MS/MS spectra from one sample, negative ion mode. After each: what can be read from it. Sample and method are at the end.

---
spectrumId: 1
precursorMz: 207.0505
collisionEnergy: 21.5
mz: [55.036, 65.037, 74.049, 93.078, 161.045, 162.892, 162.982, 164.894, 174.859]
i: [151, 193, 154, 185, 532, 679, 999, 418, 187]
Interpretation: Likely inorganic or metal-containing ion. The spectrum may be mixed. It comes off at 12.5 min.

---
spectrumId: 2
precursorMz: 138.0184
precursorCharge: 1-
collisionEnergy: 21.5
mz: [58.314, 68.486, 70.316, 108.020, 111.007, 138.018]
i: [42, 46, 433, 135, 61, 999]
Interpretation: Likely inorganic or metal-containing ion. A better scan would help confirm this. It comes off at 12.5 min.

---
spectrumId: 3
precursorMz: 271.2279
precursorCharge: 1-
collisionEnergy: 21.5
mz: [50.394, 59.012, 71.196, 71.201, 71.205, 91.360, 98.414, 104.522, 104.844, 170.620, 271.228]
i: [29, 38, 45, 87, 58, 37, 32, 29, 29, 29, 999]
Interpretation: Tentative composition C16H31O3-. A better scan would help confirm this. It comes off at 12.5 min.

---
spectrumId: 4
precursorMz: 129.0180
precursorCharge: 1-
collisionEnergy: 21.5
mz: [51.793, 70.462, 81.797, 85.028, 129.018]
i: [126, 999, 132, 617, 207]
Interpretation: Likely inorganic or metal-containing ion. A better scan would help confirm this. The spectrum may be mixed. It comes off at 12.5 min.

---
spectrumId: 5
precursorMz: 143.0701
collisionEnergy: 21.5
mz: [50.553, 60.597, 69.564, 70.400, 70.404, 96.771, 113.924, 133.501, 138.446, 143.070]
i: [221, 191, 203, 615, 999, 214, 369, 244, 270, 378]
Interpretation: Likely inorganic or metal-containing ion. A better scan would help confirm this. The spectrum may be mixed. It comes off at 12.5 min.

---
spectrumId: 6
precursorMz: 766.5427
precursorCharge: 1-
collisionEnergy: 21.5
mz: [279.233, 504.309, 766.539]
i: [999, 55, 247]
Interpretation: Ion C43H77NO8P-, likely [M-H]- of C43H78NO8P; structure open. Likely class: Glycerophospholipids. It comes off at 12.5 min.
Ranked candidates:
CCCCCC=CCC=CCCCCCCCC(=O)OCC(COP(=O)(O)OCCN(C)C)OC(=O)CCCCCCCC=CCC=CCCCCC as [M-H]- 20%
CCCCCC=CCC=CCCCCCCCC(=O)OCC(OC(=O)CCCCCCCC=CCC=CCCCCC)OP(=O)(O)OCC[N+](C)(C)C as [M-H]- 4%
not listed 76%

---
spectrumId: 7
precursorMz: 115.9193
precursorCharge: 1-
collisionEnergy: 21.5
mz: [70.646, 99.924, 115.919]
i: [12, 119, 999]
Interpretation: Likely inorganic or metal-containing ion. A better scan would help confirm this. It comes off at 12.6 min.

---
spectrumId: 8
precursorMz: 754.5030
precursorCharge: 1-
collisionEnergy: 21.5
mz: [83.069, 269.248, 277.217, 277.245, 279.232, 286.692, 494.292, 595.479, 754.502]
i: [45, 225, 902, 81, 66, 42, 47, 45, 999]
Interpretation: Ion C41H73NO9P-, likely [M-H]- of C41H74NO9P; structure open. It comes off at 12.6 min.

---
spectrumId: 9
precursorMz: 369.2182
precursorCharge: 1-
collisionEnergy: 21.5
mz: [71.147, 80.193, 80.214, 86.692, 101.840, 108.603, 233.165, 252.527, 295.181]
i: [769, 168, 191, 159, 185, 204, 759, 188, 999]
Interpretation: Tentative composition C22H29N2O3-. Some main peaks are unassigned, so the spectrum may be mixed. It comes off at 12.6 min.

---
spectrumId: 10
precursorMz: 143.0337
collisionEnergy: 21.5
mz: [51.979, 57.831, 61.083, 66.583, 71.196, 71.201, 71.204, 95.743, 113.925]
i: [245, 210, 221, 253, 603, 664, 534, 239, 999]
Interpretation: Likely inorganic or metal-containing ion. A better scan would help confirm this. The spectrum may be mixed. It comes off at 12.7 min.

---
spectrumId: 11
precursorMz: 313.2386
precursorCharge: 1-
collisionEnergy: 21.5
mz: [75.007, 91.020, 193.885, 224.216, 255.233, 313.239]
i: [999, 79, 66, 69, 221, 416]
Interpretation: Ion formula C18H33O4-; adduct and structure open. May be an in-source fragment. Some main peaks are unassigned, so the spectrum may be mixed. It comes off at 12.7 min.

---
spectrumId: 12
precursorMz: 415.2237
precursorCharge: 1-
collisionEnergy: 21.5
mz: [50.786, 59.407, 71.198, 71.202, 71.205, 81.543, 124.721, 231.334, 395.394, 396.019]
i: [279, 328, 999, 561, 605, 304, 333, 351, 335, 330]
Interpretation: Tentative composition C23H31N2O5-. Another ion of the same compound would help confirm this. Some main peaks are unassigned, so the spectrum may be mixed. It comes off at 12.7 min.

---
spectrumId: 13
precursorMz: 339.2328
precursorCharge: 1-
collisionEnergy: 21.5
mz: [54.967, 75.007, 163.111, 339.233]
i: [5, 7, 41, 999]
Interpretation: Tentative composition C23H31O2-. It comes off at 12.7 min.

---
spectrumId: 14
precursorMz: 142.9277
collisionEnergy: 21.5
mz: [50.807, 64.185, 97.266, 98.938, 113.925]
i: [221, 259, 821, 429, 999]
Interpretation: Likely inorganic or metal-containing ion. A better scan would help confirm this. The spectrum may be mixed. It comes off at 12.7 min.

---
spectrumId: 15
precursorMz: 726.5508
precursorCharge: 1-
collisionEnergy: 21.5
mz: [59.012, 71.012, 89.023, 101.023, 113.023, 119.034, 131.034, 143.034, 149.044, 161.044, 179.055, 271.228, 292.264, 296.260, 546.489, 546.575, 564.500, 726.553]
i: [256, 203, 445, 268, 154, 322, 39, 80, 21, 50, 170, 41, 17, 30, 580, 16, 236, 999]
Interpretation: Tentative composition C41H76NO9-. It comes off at 12.7 min.

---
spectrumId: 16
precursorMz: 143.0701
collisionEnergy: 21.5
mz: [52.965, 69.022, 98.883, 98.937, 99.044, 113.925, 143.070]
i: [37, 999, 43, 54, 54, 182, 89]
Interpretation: Likely inorganic or metal-containing ion. A better scan would help confirm this. The spectrum may be mixed. It comes off at 12.8 min.

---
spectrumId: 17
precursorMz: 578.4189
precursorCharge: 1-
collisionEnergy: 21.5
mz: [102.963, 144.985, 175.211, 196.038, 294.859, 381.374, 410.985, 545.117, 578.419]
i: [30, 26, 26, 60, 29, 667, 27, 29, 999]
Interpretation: Likely the lipid LPE 25:0 (C30H62NO7P, [M-H]-). It comes off at 12.8 min.

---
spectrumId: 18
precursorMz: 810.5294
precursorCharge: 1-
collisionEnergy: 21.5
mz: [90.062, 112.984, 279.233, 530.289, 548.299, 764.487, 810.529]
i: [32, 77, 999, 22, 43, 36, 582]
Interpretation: Likely the lipid PS 38:4 (C44H78NO10P, [M-H]-). It comes off at 12.8 min.

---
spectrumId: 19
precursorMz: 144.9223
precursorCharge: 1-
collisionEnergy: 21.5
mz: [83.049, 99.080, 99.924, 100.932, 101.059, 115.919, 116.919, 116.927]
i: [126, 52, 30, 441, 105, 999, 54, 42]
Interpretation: Likely inorganic or metal-containing ion. It comes off at 12.8 min.

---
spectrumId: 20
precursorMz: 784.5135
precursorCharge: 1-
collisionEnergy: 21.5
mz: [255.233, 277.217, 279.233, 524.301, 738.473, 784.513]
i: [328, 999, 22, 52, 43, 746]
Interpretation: Likely the lipid PS 36:3 (C42H76NO10P, [M-H]-). It comes off at 12.8 min.

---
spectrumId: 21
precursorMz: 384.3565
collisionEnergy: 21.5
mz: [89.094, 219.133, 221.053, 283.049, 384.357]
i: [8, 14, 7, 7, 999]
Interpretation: Tentative composition C24H47O3-. What was isolated is the M+1 isotope of that ion. It comes off at 12.8 min.

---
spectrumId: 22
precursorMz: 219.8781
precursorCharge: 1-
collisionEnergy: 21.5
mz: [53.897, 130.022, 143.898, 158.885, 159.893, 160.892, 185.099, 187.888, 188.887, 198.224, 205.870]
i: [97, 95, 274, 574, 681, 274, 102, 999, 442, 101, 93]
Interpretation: Likely inorganic or metal-containing ion. It comes off at 12.8 min.

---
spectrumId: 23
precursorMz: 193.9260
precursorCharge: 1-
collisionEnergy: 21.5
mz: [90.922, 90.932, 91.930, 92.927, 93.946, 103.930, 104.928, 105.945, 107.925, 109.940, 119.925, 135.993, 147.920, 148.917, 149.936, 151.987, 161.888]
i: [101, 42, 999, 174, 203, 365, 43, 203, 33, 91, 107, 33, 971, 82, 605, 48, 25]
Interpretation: Likely inorganic or metal-containing ion. It comes off at 12.8 min.

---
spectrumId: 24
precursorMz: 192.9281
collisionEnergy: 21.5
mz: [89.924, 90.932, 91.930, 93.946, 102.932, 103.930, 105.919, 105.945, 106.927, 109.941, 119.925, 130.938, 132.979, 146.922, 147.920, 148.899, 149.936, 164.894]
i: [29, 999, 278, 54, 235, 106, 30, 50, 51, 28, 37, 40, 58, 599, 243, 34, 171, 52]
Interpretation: Likely inorganic or metal-containing ion. It comes off at 12.8 min.

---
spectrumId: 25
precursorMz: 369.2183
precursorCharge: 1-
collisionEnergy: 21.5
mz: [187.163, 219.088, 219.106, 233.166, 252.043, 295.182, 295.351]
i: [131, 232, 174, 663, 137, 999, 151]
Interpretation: Tentative composition C22H29N2O3-. A better scan would help confirm this. It comes off at 12.8 min.

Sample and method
Organism or sample type: Solanum lycopersicum
Instrument: Thermo Q Exactive Plus Orbitrap
Study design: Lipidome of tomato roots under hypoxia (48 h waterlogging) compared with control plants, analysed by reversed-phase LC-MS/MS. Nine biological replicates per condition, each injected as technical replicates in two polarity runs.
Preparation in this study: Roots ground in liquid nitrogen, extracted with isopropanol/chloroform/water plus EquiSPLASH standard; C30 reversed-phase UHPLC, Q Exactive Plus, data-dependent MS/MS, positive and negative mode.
Strain: Moneymaker
Material: roots
Treatment: hypoxia (48 h waterlogging)
Extract: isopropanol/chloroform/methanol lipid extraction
Method: C30 reversed phase, negative mode
Project: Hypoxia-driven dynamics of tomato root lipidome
